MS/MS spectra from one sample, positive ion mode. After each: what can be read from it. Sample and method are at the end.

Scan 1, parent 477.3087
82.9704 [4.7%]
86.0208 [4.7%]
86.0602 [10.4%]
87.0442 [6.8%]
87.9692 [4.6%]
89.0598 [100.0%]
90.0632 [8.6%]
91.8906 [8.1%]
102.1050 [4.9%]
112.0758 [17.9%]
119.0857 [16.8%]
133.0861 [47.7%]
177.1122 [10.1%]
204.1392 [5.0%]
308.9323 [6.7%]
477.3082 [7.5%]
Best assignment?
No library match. No confident formula. Small ions: 133.0861 C6H13O3+, 119.0857 C9H11+, 112.0758 C6H10NO+, 89.0598 C4H9O2+, 87.0442 C4H7O2+, 86.0602 C4H8NO+. Elutes at 2.4 min.

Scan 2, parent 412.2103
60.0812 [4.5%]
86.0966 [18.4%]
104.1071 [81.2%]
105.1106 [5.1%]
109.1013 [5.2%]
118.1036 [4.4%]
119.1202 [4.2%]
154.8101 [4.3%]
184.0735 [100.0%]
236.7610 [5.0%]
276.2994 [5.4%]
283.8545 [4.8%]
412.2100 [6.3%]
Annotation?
Tentatively the lipid LPC 9:1;O (C17H34NO8P, [M+H]+). (p = 0.73). Elutes at 2.4 min.
Peak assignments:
- 60.0812 C3H10N+
- 86.0966 C5H12N+
- 104.1071 C5H14NO+
- 109.1013 C8H13+
- 184.0735 C5H15NO4P+
- 412.2100 C17H35NO8P+ precursor

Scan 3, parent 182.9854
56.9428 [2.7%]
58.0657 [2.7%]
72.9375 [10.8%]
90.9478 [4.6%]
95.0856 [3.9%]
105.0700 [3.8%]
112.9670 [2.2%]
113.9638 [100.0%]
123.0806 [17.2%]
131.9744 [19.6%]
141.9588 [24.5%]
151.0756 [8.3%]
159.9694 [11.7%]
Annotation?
Likely inorganic or metal-containing ion. (p = 0.80). Elutes at 2.4 min.

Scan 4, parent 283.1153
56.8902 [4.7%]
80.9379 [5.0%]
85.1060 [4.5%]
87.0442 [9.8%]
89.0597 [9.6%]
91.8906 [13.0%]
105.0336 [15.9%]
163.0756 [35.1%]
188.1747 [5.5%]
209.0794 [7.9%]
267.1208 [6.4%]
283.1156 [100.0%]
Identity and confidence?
Ion C12H20NaO6+, likely [M+Na]+ of C12H20O6; structure open. (p = 0.70). Elutes at 2.5 min.
Peak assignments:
- 87.0442 C4H7O2+
- 89.0597 C4H9O2+
- 105.0336 C7H5O+
- 163.0756 C10H11O2+
- 209.0794 C9H14NaO4+ (C3H6O2 lost)
- 283.1156 C12H20NaO6+ precursor
Possible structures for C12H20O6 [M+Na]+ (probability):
- 1,2,3-tripropanoylglycerol, CCC(=O)OCC(COC(=O)CC)OC(=O)CC: 0.31
- something else: 0.69

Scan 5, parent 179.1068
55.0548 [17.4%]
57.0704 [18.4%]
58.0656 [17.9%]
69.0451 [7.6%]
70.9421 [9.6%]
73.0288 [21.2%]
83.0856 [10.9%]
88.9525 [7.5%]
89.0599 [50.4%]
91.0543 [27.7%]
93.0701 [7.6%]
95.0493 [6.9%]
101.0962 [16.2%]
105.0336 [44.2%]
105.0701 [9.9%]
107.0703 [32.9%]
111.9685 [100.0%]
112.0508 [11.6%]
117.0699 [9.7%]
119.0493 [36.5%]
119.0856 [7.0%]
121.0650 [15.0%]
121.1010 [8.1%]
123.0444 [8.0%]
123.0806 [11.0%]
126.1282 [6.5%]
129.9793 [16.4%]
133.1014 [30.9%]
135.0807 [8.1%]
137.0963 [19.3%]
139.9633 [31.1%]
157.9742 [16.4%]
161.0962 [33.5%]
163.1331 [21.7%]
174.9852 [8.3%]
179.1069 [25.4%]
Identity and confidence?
Ion C11H15O2+, likely [M+H]+ of C11H14O2; structure open. (p = 0.87). Elutes at 2.6 min.
Peak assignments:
- 55.0548 C4H7+
- 57.0704 C4H9+
- 73.0288 C3H5O2+
- 83.0856 C6H11+ (C5H4O2 lost)
- 91.0543 C7H7+ (C4H8O2 lost)
- 93.0701 C7H9+ (C4H6O2 lost)
- 95.0493 C6H7O+ (C5H8O lost)
- 105.0336 C7H5O+ (C4H10O lost)
- 105.0701 C8H9+ (C3H6O2 lost)
- 117.0699 C9H9+ (C2H6O2 lost)
- 119.0493 C8H7O+ (C3H8O lost)
- 119.0856 C9H11+ (C2H4O2 lost)
- 121.0650 C8H9O+ (C3H6O lost)
- 121.1010 C9H13+ (C2H2O2 lost)
- 123.0444 C7H7O2+ (C4H8 lost)
- 123.0806 C8H11O+ (C3H4O lost)
- 133.1014 C10H13+ (CH2O2 lost)
- 135.0807 C9H11O+ (C2H4O lost)
- 137.0963 C9H13O+ (C2H2O lost)
- 161.0962 C11H13O+ (H2O lost)
- 179.1069 C11H15O2+ precursor

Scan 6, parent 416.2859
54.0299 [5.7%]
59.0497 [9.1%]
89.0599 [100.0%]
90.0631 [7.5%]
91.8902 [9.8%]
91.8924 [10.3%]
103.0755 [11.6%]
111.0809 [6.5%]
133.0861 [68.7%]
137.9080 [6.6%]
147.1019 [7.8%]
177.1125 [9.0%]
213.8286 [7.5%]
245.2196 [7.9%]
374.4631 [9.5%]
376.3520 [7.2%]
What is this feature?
[M+NH4]+ of C18H38O9; a weak lead is OCCOCCOCCOCCCOCCCOCCOCCOCCO or something close to it. Class: Organooxygen compounds. (p = 0.50). Elutes at 2.6 min.
Peak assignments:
- 59.0497 C3H7O+
- 89.0599 C4H9O2+
- 103.0755 C5H11O2+
- 111.0809 C7H11O+
- 133.0861 C6H13O3+
- 147.1019 C7H15O3+
- 177.1125 C8H17O4+

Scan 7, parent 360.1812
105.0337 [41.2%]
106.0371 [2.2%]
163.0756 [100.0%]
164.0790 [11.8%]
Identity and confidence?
[M+NH4]+ of C20H22O5; best candidate, uncertain: Di(propylene glycol) dibenzoate, CC(COCC(C)OC(=O)c1ccccc1)OC(=O)c1ccccc1. Class: Benzene and substituted derivatives. (p = 0.63). Elutes at 2.6 min.
Peak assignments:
- 105.0337 C7H5O+
- 163.0756 C10H11O2+
Possible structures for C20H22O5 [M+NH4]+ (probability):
- Di(propylene glycol) dibenzoate, CC(COCC(C)OC(=O)c1ccccc1)OC(=O)c1ccccc1: 0.63
- 2-(2-benzoyloxypropoxy)propyl benzoate, CC(COC(=O)c1ccccc1)OCC(C)OC(=O)c1ccccc1: 0.14
- 2-(1-benzoyloxypropan-2-yloxy)propyl benzoate, CC(COC(=O)c1ccccc1)OC(C)COC(=O)c1ccccc1: 0.06
- 3-(3-benzoyloxypropoxy)propyl benzoate, O=C(OCCCOCCCOC(=O)c1ccccc1)c1ccccc1: 0.04
- something else: 0.13

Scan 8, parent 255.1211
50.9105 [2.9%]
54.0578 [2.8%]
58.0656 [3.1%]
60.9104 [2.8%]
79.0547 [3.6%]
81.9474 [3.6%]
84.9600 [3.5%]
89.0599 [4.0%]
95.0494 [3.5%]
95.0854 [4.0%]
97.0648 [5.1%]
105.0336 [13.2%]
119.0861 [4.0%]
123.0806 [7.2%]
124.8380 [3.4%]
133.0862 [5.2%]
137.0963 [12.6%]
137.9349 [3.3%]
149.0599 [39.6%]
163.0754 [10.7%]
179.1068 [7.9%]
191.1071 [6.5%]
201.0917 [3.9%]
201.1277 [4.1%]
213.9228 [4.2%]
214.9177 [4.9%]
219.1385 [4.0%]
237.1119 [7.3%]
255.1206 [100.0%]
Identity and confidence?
[M+Na]+ of C11H20O5; a weak lead is 3-hydroxyundecanedioic acid, O=C(O)CCCCCCCC(O)CC(=O)O or something close to it. Another ion of the same compound would help confirm this. (p = 0.50). Elutes at 2.6 min.
Peak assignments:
- 79.0547 C6H7+
- 89.0599 C4H9O2+
- 95.0494 C6H7O+
- 95.0854 C7H11+
- 97.0648 C6H9O+
- 105.0336 C7H5O+
- 119.0861 C9H11+
- 123.0806 C8H11O+
- 133.0862 C6H13O3+
- 137.0963 C9H13O+
- 149.0599 C9H9O2+
- 163.0754 C10H11O2+ (CH9NaO3 lost)
- 179.1068 C11H15O2+ (H5NaO3 lost)
- 255.1206 C11H20NaO5+ precursor

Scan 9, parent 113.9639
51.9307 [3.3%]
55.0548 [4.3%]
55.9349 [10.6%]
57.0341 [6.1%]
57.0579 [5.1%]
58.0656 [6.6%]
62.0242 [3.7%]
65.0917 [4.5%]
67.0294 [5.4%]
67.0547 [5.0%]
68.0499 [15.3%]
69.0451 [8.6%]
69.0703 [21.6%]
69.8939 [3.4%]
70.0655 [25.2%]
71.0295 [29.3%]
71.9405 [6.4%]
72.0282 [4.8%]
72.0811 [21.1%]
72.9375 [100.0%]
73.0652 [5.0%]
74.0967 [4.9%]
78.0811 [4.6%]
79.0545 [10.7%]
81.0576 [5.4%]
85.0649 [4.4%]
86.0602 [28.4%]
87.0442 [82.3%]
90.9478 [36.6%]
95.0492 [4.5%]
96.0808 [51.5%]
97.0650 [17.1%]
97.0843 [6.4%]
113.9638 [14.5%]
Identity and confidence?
Likely iron adduct ion: FeC2H4NO+. A better scan would help confirm this. (p = 0.95). Elutes at 2.7 min.

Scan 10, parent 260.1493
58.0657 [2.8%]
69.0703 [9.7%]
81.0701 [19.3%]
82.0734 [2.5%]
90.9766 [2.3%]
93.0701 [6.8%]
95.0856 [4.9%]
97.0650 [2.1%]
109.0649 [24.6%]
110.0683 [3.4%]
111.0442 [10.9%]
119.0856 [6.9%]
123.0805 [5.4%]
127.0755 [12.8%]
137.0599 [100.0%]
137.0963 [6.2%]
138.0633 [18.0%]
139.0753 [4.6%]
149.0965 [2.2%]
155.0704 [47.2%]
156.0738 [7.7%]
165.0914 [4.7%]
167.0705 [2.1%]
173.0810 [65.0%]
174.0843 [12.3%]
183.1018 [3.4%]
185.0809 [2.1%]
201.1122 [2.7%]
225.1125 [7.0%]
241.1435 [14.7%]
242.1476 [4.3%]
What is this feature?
Ion formula probably C12H22NO5+. A better scan would help confirm this. (p = 0.76). Elutes at 2.7 min.
Peak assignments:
- 69.0703 C5H9+
- 81.0701 C6H9+
- 93.0701 C7H9+
- 95.0856 C7H11+
- 109.0649 C7H9O+
- 111.0442 C6H7O2+
- 119.0856 C9H11+
- 123.0805 C8H11O+
- 127.0755 C7H11O2+
- 137.0599 C8H9O2+
- 137.0963 C9H13O+
- 139.0753 C8H11O2+
- 155.0704 C8H11O3+
- 165.0914 C10H13O2+ (C2H9NO3 lost)
- 173.0810 C8H13O4+ (C4H9NO lost)
- 225.1125 C12H17O4+ (H2O + NH3 lost)

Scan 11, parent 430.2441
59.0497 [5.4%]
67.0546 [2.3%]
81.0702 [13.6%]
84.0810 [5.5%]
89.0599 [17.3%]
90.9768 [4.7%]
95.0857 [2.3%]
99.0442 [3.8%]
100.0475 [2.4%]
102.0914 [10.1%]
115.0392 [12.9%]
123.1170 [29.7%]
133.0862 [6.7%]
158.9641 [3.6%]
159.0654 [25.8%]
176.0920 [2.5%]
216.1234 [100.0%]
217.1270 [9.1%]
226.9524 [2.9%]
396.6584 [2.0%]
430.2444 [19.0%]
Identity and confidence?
[M+H]+ of C21H35NO8; best candidate, uncertain: COC(=O)CCC(=O)OCCN1C(C)(C)CC(OC(=O)CCC(=O)OC)CC1(C)C. (p = 0.66). Elutes at 2.7 min.
Peak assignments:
- 59.0497 C3H7O+
- 81.0702 C6H9+
- 84.0810 C5H10N+
- 89.0599 C4H9O2+
- 102.0914 C5H12NO+
- 115.0392 C5H7O3+
- 123.1170 C9H15+
- 133.0862 C6H13O3+
- 159.0654 C7H11O4+
- 216.1234 C10H18NO4+
- 430.2444 C21H36NO8+ precursor
Possible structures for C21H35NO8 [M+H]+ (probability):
- COC(=O)CCC(=O)OCCN1C(C)(C)CC(OC(=O)CCC(=O)OC)CC1(C)C: 0.66
- something else: 0.34

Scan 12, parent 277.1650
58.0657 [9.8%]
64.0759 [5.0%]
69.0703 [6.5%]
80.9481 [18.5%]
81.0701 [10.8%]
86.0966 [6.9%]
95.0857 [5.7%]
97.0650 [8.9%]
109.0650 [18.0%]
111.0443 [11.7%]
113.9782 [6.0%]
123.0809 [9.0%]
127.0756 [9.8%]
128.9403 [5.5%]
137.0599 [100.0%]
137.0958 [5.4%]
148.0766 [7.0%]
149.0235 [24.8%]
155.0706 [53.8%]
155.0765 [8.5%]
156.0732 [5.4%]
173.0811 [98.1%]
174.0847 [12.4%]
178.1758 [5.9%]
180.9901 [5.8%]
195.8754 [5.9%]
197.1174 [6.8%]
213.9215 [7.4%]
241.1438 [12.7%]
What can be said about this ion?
Ion formula probably C13H25O6+. (p = 0.82). Elutes at 2.7 min.
Peak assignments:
- 69.0703 C5H9+
- 81.0701 C6H9+
- 95.0857 C7H11+
- 97.0650 C6H9O+
- 109.0650 C7H9O+
- 111.0443 C6H7O2+
- 123.0809 C8H11O+
- 127.0756 C7H11O2+
- 137.0599 C8H9O2+
- 137.0958 C9H13O+
- 173.0811 C8H13O4+
- 197.1174 C11H17O3+ (C2H8O3 lost)
- 241.1438 C13H21O4+ (2 H2O lost)

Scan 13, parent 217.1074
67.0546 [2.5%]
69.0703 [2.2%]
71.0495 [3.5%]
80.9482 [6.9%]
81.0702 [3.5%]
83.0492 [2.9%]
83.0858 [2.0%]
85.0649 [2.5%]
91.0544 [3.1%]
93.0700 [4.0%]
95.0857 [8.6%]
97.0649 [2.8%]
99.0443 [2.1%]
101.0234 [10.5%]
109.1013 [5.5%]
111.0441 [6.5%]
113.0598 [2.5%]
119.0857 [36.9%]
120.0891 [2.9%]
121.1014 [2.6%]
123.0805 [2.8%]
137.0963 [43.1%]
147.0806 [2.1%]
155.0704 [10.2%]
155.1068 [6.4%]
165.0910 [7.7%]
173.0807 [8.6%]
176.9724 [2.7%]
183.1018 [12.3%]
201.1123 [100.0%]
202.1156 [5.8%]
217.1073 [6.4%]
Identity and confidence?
Ion formula probably C10H17O5+. Elutes at 2.7 min.

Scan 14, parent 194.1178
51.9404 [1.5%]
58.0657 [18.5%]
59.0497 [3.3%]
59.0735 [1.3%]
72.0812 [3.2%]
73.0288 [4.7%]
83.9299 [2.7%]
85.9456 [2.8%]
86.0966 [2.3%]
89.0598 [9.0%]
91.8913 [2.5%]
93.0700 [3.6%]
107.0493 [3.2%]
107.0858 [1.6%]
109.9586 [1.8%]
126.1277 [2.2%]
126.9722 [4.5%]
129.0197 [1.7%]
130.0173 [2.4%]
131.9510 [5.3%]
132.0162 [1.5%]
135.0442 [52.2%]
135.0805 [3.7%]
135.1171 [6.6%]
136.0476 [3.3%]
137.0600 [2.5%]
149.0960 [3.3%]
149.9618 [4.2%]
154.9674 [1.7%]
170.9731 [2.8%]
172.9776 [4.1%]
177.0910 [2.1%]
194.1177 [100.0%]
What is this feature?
Ion formula probably C11H16NO2+. (p = 0.66). Elutes at 2.8 min.
Peak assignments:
- 58.0657 C3H8N+
- 59.0497 C3H7O+
- 72.0812 C4H10N+
- 73.0288 C3H5O2+
- 86.0966 C5H12N+
- 93.0700 C7H9+
- 107.0493 C7H7O+ (C4H9NO lost)
- 135.0442 C8H7O2+ (C3H9N lost)
- 135.0805 C9H11O+ (C2H5NO lost)
- 135.1171 C10H15+ (CHNO2 lost)
- 137.0600 C8H9O2+ (C3H7N lost)
- 149.0960 C10H13O+ (CH3NO lost)
- 194.1177 C11H16NO2+ precursor
Possible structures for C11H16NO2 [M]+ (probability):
- (3-carboxyphenyl)methyl-trimethylazanium, C[N+](C)(C)Cc1cccc(C(=O)O)c1: 0.36
- (4-carboxyphenyl)methyl-trimethylazanium, C[N+](C)(C)Cc1ccc(C(=O)O)cc1: 0.05
- something else: 0.59

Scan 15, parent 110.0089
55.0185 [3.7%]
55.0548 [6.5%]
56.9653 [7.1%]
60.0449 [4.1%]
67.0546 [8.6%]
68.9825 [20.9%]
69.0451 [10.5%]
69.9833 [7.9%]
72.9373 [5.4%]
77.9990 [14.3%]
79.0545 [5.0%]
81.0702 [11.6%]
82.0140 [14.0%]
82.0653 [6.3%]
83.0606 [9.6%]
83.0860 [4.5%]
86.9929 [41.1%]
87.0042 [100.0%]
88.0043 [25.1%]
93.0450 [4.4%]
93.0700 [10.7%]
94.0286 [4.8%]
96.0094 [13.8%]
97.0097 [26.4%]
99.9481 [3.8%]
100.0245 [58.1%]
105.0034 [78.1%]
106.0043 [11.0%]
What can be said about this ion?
Likely magnesium adduct ion: MgC3H4NO2+. (p = 0.96). Elutes at 2.8 min.

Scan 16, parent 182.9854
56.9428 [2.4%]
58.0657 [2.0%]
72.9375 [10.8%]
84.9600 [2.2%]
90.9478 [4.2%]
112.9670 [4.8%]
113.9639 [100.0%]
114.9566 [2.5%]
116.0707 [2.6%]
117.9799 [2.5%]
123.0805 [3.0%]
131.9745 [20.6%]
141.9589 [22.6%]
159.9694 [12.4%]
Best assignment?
Likely inorganic or metal-containing ion. (p = 0.80). Elutes at 2.8 min.

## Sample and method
Sample origin: Mus musculus
MS platform: Q Exactive
Material: serum
Method: C18 positive mode DDA Q Exactive
Dataset: Maternal Infant Mouse Antibiotics
